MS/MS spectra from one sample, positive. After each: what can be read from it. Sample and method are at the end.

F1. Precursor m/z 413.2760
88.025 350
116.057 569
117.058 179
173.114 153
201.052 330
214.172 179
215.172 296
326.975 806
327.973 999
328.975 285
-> No confident formula. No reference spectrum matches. Eluted at 12.9 min.

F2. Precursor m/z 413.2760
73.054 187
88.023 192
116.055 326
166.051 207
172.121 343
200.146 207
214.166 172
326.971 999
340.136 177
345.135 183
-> No confident formula. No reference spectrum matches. Eluted at 12.9 min.

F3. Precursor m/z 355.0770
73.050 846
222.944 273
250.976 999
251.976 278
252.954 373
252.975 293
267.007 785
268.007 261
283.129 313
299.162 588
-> Likely inorganic or metal-containing ion. A better scan would help confirm this. Confidence 0.78. Eluted at 13.0 min.

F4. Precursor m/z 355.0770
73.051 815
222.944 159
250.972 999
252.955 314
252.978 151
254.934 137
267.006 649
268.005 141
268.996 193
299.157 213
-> Likely inorganic or metal-containing ion. Confidence 0.80. Eluted at 13.0 min.

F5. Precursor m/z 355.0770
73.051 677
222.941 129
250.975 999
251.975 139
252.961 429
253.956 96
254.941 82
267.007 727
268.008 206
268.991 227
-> Likely inorganic or metal-containing ion. Confidence 0.80. Eluted at 13.0 min.

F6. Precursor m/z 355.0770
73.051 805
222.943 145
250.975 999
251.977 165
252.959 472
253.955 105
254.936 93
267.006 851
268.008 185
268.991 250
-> Likely inorganic or metal-containing ion. Confidence 0.80. Eluted at 13.1 min.

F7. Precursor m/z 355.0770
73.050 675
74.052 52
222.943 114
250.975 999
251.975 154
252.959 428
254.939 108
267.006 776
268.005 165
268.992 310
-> Likely inorganic or metal-containing ion. Confidence 0.80. Eluted at 13.1 min.

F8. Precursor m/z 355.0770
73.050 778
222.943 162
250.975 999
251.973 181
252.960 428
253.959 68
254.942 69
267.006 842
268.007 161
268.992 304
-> Likely inorganic or metal-containing ion. Confidence 0.80. Eluted at 13.2 min.

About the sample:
Species: Rhizoctonia solani
Mass spectrometer: Xevo G2 Q-Tof
Study design: Bacillus velezensis was grown alone and in co-culture with the pathogens Burkholderia glumae, Gaeumannomyces graminis and Rhizoctonia solani on LB or PDA. Extracts from monocultures, co-culture zones and interaction zones were compared with medium blanks to study metabolites produced during antagonism.
Preparation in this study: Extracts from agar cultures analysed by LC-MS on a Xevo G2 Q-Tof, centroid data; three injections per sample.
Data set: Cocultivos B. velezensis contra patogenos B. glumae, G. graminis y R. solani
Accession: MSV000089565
